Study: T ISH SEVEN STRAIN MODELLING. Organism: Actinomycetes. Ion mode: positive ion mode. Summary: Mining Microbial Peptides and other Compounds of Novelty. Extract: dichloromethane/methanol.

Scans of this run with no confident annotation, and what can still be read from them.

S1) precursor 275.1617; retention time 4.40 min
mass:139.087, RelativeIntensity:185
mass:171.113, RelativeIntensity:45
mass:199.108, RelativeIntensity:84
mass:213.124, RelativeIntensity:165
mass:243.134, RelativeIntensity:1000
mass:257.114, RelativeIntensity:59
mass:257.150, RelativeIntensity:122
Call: Neutral losses: H2O to 257.150, CH4O to 243.134. Candidate ion formulas, none certain: C12H23N2O5+, score 0.67; C15H24NaO3+, score 0.14. Top candidate: [M+H]+ of C12H22N2O5. Assuming C12H23N2O5+: peaks explained: 257.150 C12H21N2O4+, 243.134 C11H19N2O4+, 213.124 C10H17N2O3+, 199.108 C9H15N2O3+, 171.113 C8H15N2O2+, 139.087 C7H11N2O+.

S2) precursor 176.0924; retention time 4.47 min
mass:112.076, RelativeIntensity:232, ion:C6H10NO+ loss of CH2O2 + H2O
mass:130.087, RelativeIntensity:762, ion:C6H12NO2+ loss of CH2O2
mass:158.082, RelativeIntensity:1000, ion:C7H12NO3+ loss of H2O
Call: Tentatively 2-aminoheptanedioic acid, NC(CCCCC(=O)O)C(=O)O (C7H13NO4, [M+H]+). Likely class: Carboxylic acids and derivatives.
Possible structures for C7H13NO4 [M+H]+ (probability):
  2-aminoheptanedioic acid, NC(CCCCC(=O)O)C(=O)O: 0.62
  other: 0.38

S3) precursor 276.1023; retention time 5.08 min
mass:200.086, RelativeIntensity:1000, ion:C13H11FN+ loss of C2H4O3
mass:202.102, RelativeIntensity:32
mass:232.112, RelativeIntensity:130, ion:C14H15FNO+ loss of CO2
mass:244.076, RelativeIntensity:492, ion:C14H11FNO2+ loss of CH4O
Call: Likely formula C15H14FNO3 ([M+H]+, ion C15H15FNO3+).
Possible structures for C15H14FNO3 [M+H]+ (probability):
  COC1CCc2nc3ccc(F)cc3c(C(=O)O)c2C1: 0.08
  COC(=O)c1cnc(C)cc1-c1cc(CO)ccc1F: 0.05
  COC1CCc2nc3c(F)cccc3c(C(=O)O)c2C1: 0.04
  COC1CCc2nc3cc(F)ccc3c(C(=O)O)c2C1: 0.04
  other: 0.79

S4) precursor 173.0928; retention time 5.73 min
mass:111.043, RelativeIntensity:71, ion:C6H7O2+ loss of CH6N2O
mass:113.071, RelativeIntensity:455, ion:C5H9N2O+ loss of C2H4O2
mass:114.055, RelativeIntensity:1000, ion:C5H8NO2+ loss of C2H5NO
mass:116.907, RelativeIntensity:31
mass:127.087, RelativeIntensity:250, ion:C6H11N2O+ loss of CH2O2
mass:128.071, RelativeIntensity:170, ion:C6H10NO2+ loss of CH3NO
mass:132.065, RelativeIntensity:33
mass:141.065, RelativeIntensity:93, ion:C6H9N2O2+ loss of CH4O
mass:148.173, RelativeIntensity:34
mass:155.071, RelativeIntensity:411
mass:155.082, RelativeIntensity:56, ion:C7H11N2O2+ loss of H2O
mass:155.879, RelativeIntensity:39
mass:156.066, RelativeIntensity:410, ion:C7H10NO3+ loss of NH3
Call: Likely formula C7H12N2O3 ([M+H]+, ion C7H13N2O3+). Likely class: Carboxylic acids and derivatives.

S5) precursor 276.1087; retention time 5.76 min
mass:126.055, RelativeIntensity:322, ion:C6H8NO2+ loss of C5H10O5
mass:128.002, RelativeIntensity:23
mass:138.055, RelativeIntensity:586, ion:C7H8NO2+ loss of C4H10O5
mass:144.065, RelativeIntensity:49, ion:C6H10NO3+ loss of C5H8O4
mass:168.066, RelativeIntensity:459, ion:C8H10NO3+ loss of C3H8O4
mass:180.822, RelativeIntensity:21
mass:186.076, RelativeIntensity:1000, ion:C8H12NO4+ loss of C3H6O3
mass:200.085, RelativeIntensity:998
mass:213.197, RelativeIntensity:23
mass:221.797, RelativeIntensity:24
mass:232.111, RelativeIntensity:117
mass:244.075, RelativeIntensity:435
mass:244.138, RelativeIntensity:63
Call: Tentatively N-Acetylmuramic Acid, CC(=O)NC1C(O)OC(CO)C(O)C1OC(C)C(=O)O (C11H19NO8, [M+H-H2O]+). Likely class: Organooxygen compounds.
Possible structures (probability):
  N-Acetylmuramic Acid, CC(=O)NC1C(O)OC(CO)C(O)C1OC(C)C(=O)O as [M+H-H2O]+: 0.64
  CC(O)=NC1C2OCC(O2)C(O)C1OC(C)C(=O)O as [M+H]+: 0.15
  C=CC(=O)N(C(C)=O)C1C(O)OC(CO)C(O)C1O as [M+H]+: 0.05
  other: 0.16

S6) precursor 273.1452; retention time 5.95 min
mass:197.092, RelativeIntensity:307, ion:C9H13N2O3+ loss of C3H8O2
mass:211.107, RelativeIntensity:107, ion:C10H15N2O3+ loss of C2H6O2
mass:223.107, RelativeIntensity:39
mass:229.118, RelativeIntensity:1000, ion:C10H17N2O4+ loss of C2H4O
mass:241.118, RelativeIntensity:341, ion:C11H17N2O4+ loss of CH4O
mass:255.134, RelativeIntensity:216, ion:C12H19N2O4+ loss of H2O
Call: Ion formula probably C12H21N2O5+.

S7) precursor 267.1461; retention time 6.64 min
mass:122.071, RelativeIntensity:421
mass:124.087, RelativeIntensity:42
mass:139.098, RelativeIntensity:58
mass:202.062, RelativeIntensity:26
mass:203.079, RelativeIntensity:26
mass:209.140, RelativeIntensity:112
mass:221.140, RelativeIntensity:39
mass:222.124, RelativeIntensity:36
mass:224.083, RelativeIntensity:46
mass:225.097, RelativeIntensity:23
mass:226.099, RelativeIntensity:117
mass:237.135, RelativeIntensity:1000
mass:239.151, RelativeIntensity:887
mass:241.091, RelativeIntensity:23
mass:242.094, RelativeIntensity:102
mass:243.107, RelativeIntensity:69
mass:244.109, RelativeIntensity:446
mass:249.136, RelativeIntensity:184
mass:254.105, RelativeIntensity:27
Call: Neutral losses: H2O to 249.136, CO to 239.151, CH2O to 237.135.

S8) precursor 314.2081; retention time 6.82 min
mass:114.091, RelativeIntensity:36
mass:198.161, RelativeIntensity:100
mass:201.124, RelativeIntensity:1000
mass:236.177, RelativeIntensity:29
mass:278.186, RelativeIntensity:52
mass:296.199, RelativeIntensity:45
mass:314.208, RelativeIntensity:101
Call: Candidate ion formulas, none certain: C15H28N3O4+, score 0.21.

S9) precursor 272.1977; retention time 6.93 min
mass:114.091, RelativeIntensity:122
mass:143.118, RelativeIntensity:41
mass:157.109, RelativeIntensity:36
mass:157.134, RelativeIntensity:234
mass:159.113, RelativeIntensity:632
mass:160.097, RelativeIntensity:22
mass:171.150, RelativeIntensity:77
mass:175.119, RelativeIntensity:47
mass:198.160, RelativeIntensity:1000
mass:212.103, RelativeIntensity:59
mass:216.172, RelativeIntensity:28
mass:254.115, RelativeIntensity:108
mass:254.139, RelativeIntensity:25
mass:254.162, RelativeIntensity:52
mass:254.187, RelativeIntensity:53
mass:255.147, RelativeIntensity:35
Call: Candidate ion formulas, none certain: C13H26N3O3+, score 0.72. Top candidate: [M+H]+ of C13H25N3O3. Assuming C13H26N3O3+: assigned ions: 254.187 C13H24N3O2+, 198.160 C10H20N3O+, 171.150 C9H19N2O+, 159.113 C7H15N2O2+, 157.134 C8H17N2O+, 143.118 C7H15N2O+, 114.091 C6H12NO+.

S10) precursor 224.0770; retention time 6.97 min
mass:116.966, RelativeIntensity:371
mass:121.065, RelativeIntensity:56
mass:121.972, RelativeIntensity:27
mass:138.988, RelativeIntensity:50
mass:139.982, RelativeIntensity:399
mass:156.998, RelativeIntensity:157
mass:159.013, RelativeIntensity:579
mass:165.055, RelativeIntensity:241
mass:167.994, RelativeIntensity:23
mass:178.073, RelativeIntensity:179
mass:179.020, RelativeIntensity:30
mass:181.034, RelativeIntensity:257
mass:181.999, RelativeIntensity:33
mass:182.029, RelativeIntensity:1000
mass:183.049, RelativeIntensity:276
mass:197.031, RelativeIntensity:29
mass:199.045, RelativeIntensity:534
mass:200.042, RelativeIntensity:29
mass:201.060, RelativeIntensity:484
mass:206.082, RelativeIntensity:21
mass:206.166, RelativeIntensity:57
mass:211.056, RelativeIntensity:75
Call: Neutral losses: C3H6 to 182.029, CH2O2 to 178.073.

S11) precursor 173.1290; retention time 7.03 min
mass:111.044, RelativeIntensity:32
mass:113.108, RelativeIntensity:428, ion:C6H13N2+ loss of C2H4O2
mass:114.092, RelativeIntensity:1000, ion:C6H12NO+ (*CCCCNC(C)=O)
mass:131.118, RelativeIntensity:609, ion:C6H15N2O+ loss of C2H2O
mass:155.071, RelativeIntensity:115
mass:155.119, RelativeIntensity:99, ion:C8H15N2O+ loss of H2O
Call: [M+H]+ of C8H16N2O2, probably N-(4-acetamidobutyl)acetamide, CC(=O)NCCCCNC(C)=O.
Possible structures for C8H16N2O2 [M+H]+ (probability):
  N-(4-acetamidobutyl)acetamide, CC(=O)NCCCCNC(C)=O: 0.75
  other: 0.25

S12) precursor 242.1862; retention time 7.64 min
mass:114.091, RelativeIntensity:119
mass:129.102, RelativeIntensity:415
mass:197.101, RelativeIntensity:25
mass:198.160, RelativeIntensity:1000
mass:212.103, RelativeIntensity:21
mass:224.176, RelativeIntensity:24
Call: Candidate ion formulas, none certain: C12H24N3O2+, score 0.86. Top candidate: [M+H]+ of C12H23N3O2. Assuming C12H24N3O2+: assigned ions: 198.160 C10H20N3O+, 129.102 C6H13N2O+, 114.091 C6H12NO+.

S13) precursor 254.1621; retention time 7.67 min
mass:194.129, RelativeIntensity:514, ion:C10H16N3O+ loss of CH4N2O
mass:195.113, RelativeIntensity:1000, ion:C10H15N2O2+ loss of CH5N3
mass:212.140, RelativeIntensity:40
mass:220.108, RelativeIntensity:34
mass:237.135, RelativeIntensity:312, ion:C11H17N4O2+ loss of NH3
Call: Tentatively Verpacamide A, NC(N)=NCCCC1NC(=O)C2CCCN2C1=O or a related isomer (C11H19N5O2, [M+H]+). Likely class: Carboxylic acids and derivatives.
Possible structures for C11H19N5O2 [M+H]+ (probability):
  Verpacamide A, NC(N)=NCCCC1NC(=O)C2CCCN2C1=O: 0.59
  other: 0.41

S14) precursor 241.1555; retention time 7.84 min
mass:111.092, RelativeIntensity:30
mass:112.075, RelativeIntensity:25
mass:122.097, RelativeIntensity:217, ion:C8H12N+ loss of C4H9NO3
mass:123.080, RelativeIntensity:26
mass:128.107, RelativeIntensity:274, ion:C7H14NO+ loss of C5H7NO2
mass:140.107, RelativeIntensity:152
mass:144.102, RelativeIntensity:115, ion:C7H14NO2+ loss of C5H7NO
mass:152.071, RelativeIntensity:46, ion:C8H10NO2+ loss of C4H11NO
mass:164.107, RelativeIntensity:60, ion:C10H14NO+ loss of C2H7NO2
mass:168.101, RelativeIntensity:23
mass:181.134, RelativeIntensity:163, ion:C10H17N2O+ loss of C2H4O2
mass:182.118, RelativeIntensity:105
mass:196.097, RelativeIntensity:755, ion:C10H14NO3+ loss of C2H7N
mass:199.046, RelativeIntensity:28
mass:199.144, RelativeIntensity:1000, ion:C10H19N2O2+ loss of C2H2O
mass:209.128, RelativeIntensity:23
mass:213.160, RelativeIntensity:25
mass:223.108, RelativeIntensity:63
mass:223.144, RelativeIntensity:56, ion:C12H19N2O2+ loss of H2O
mass:241.154, RelativeIntensity:23, ion:C12H21N2O3+ (precursor)
Call: Ion formula probably C12H21N2O3+.

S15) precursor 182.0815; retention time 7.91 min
mass:119.049, RelativeIntensity:20
mass:123.044, RelativeIntensity:22
mass:136.076, RelativeIntensity:278, ion:C8H10NO+ loss of CH2O2
mass:139.982, RelativeIntensity:105
mass:147.044, RelativeIntensity:41, ion:C9H7O2+ loss of H2O + NH3
mass:165.055, RelativeIntensity:1000, ion:C9H9O3+ loss of NH3
Call: Tentatively Tyrosine, NC(Cc1ccc(O)cc1)C(=O)O (C9H11NO3, [M+H]+).
Possible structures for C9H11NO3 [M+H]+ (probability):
  Tyrosine, NC(Cc1ccc(O)cc1)C(=O)O: 0.52
  2-[(2-hydroxyphenyl)methylamino]acetic acid, O=C(O)CNCc1ccccc1O: 0.05
  other: 0.43

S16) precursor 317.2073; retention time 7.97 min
mass:137.107, RelativeIntensity:33
mass:181.133, RelativeIntensity:275, ion:C10H17N2O+ loss of C5H12O4
mass:213.160, RelativeIntensity:84, ion:C11H21N2O2+ loss of C4H8O3
mass:241.155, RelativeIntensity:85, ion:C12H21N2O3+ loss of C3H8O2
mass:255.170, RelativeIntensity:195, ion:C13H23N2O3+ loss of C2H6O2
mass:285.181, RelativeIntensity:1000, ion:C14H25N2O4+ loss of CH4O
mass:299.164, RelativeIntensity:78
mass:299.192, RelativeIntensity:76
Call: Likely formula C15H28N2O5 ([M+H]+, ion C15H29N2O5+).

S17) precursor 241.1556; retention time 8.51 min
mass:111.092, RelativeIntensity:44, ion:C6H11N2+ loss of C6H10O3
mass:112.076, RelativeIntensity:57, ion:C6H10NO+ loss of C6H11NO2
mass:122.096, RelativeIntensity:324, ion:C8H12N+ loss of C4H9NO3
mass:123.080, RelativeIntensity:31
mass:124.076, RelativeIntensity:25
mass:139.123, RelativeIntensity:44, ion:C8H15N2+ loss of C4H6O3
mass:140.107, RelativeIntensity:222
mass:164.107, RelativeIntensity:83, ion:C10H14NO+ loss of C2H7NO2
mass:181.134, RelativeIntensity:285, ion:C10H17N2O+ loss of C2H4O2
mass:182.118, RelativeIntensity:113
mass:199.045, RelativeIntensity:25
mass:199.144, RelativeIntensity:1000, ion:C10H19N2O2+ loss of C2H2O
mass:209.093, RelativeIntensity:33
mass:223.109, RelativeIntensity:22
mass:223.144, RelativeIntensity:71, ion:C12H19N2O2+ loss of H2O
Call: Likely formula C12H20N2O3 ([M+H]+, ion C12H21N2O3+).

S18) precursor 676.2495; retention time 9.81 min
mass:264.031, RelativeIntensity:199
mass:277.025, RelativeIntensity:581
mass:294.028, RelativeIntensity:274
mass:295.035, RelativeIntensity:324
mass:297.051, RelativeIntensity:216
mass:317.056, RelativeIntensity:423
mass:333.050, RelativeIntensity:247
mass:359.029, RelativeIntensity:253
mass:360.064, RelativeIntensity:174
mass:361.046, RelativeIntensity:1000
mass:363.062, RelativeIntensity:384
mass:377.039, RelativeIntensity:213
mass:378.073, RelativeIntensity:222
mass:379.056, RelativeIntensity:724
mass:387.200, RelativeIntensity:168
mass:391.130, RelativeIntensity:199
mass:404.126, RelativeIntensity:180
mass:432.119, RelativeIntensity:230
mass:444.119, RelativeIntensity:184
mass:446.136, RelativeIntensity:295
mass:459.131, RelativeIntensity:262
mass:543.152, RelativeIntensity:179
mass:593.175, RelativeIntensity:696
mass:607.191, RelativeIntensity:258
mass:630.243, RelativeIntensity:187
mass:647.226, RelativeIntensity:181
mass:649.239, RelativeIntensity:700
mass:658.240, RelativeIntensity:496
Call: Neutral losses: H2O to 658.240, HCN to 649.239, CH2O2 to 630.243. Candidate ion formulas, none certain: C33H43NO12P+, score 0.52; C38H39NNaO9+, score 0.24; C35H38N3O11+, score 0.21. Top candidate: [M+H]+ of C33H42NO12P. Assuming C33H43NO12P+: peaks explained: 658.240 C33H41NO11P+, 649.239 C32H42O12P+, 647.226 C32H40O12P+, 630.243 C32H41NO10P+, 607.191 C29H36O12P+, 593.175 C28H34O12P+, 446.136 C22H25NO7P+, 444.119 C22H23NO7P+, 432.119 C21H23NO7P+, 404.126 C20H23NO6P+, 391.130 C20H24O6P+, 387.200 C19H31O8+, 379.056 C17H16O8P+, 378.073 C17H17NO7P+, 377.039 C17H14O8P+, 359.029 C17H12O7P+, 333.050 C16H14O6P+, 317.056 C16H14O5P+, 297.051 C13H14O6P+, 295.035 C13H12O6P+, 277.025 C13H10O5P+.

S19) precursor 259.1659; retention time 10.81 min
mass:114.091, RelativeIntensity:38
mass:116.019, RelativeIntensity:49
mass:122.096, RelativeIntensity:40
mass:128.872, RelativeIntensity:36
mass:130.086, RelativeIntensity:97, ion:C6H12NO2+ loss of C6H11NO2
mass:140.107, RelativeIntensity:241
mass:140.971, RelativeIntensity:45
mass:148.042, RelativeIntensity:44
mass:158.117, RelativeIntensity:54, ion:C8H16NO2+ loss of C4H7NO2
mass:165.023, RelativeIntensity:253
mass:182.117, RelativeIntensity:247
mass:187.894, RelativeIntensity:46
mass:199.144, RelativeIntensity:553, ion:C10H19N2O2+ loss of C2H4O2
mass:200.129, RelativeIntensity:48, ion:C10H18NO3+ loss of C2H5NO
mass:205.155, RelativeIntensity:40
mass:217.156, RelativeIntensity:45, ion:C10H21N2O3+ loss of C2H2O
mass:217.940, RelativeIntensity:356
mass:225.158, RelativeIntensity:77
mass:231.992, RelativeIntensity:39
mass:235.950, RelativeIntensity:136
mass:241.095, RelativeIntensity:53
mass:241.155, RelativeIntensity:1000, ion:C12H21N2O3+ loss of H2O
mass:242.138, RelativeIntensity:47, ion:C12H20NO4+ loss of NH3
Call: Likely formula C12H22N2O4 ([M+H]+, ion C12H23N2O4+).
